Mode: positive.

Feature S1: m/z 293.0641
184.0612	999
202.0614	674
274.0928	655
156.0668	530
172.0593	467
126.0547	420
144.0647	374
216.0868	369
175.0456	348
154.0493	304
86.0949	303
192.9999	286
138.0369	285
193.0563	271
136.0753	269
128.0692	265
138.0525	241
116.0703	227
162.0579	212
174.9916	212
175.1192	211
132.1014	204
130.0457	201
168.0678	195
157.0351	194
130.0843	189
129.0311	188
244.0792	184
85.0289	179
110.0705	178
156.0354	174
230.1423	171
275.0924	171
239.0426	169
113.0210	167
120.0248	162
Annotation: Small ions: 144.0647 C6H10NO3+, 126.0547 C6H8NO2+, 116.0703 C5H10NO2+, 110.0705 C5H8N3+, 85.0289 C4H5O2+. Elutes at 21 s.

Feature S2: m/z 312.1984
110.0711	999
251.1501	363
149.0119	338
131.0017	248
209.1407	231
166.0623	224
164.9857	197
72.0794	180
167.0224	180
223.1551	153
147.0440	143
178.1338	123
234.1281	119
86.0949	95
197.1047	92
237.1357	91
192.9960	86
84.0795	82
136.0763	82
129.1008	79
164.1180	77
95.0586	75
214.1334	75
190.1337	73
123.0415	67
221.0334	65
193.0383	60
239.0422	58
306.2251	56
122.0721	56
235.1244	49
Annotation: Small ions: 110.0711 C5H8N3+. Elutes at 164 s.

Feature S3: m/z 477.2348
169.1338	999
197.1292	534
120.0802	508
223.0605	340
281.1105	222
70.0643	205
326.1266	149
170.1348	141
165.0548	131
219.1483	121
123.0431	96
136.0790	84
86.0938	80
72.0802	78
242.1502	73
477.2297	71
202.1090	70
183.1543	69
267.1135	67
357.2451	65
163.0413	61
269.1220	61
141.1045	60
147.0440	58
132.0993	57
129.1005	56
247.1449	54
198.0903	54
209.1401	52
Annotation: Small ions: 169.1338 C9H17N2O+, 120.0802 C8H10N+, 72.0802 C4H10N+. Elutes at 166 s.

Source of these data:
Organism or sample type: Malus domestica
MS platform: maXis
Strain: Newtown Pippin
Extract: ethanol-water (9:1)
Material: apple cider
Method: maXis Impact HD, C18, positive
Keywords: apple cider
MassIVE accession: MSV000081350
